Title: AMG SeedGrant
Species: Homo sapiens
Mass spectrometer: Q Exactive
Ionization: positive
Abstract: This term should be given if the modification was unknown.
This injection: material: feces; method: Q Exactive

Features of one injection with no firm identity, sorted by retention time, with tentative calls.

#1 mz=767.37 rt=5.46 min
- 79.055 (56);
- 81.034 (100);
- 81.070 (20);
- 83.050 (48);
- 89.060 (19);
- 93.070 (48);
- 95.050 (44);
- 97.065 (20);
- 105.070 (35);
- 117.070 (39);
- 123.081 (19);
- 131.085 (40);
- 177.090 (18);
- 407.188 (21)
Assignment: Fragments with one fitting formula: 131.085 C10H11+, 123.081 C8H11O+, 117.070 C9H9+, 105.070 C8H9+, 97.065 C6H9O+, 95.050 C6H7O+, 93.070 C7H9+, 89.060 C4H9O2+, 83.050 C5H7O+, 81.070 C6H9+, 81.034 C5H5O+, 79.055 C6H7+. Often a marker: 89.060 (polyethylene glycol unit); isomers are possible.

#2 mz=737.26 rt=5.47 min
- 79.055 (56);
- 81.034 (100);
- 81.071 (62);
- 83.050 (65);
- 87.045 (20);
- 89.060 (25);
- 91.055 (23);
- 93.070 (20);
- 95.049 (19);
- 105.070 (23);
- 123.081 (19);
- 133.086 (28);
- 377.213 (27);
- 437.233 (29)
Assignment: Fragments with one fitting formula: 123.081 C8H11O+, 105.070 C8H9+, 95.049 C6H7O+, 93.070 C7H9+, 91.055 C7H7+, 89.060 C4H9O2+, 87.045 C4H7O2+, 83.050 C5H7O+, 81.071 C6H9+, 81.034 C5H5O+, 79.055 C6H7+. Often a marker: 91.055 (benzyl or tropylium), 89.060 (polyethylene glycol unit); isomers are possible.

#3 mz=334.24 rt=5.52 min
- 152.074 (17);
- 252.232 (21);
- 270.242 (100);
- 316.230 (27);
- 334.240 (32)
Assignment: Not annotated.
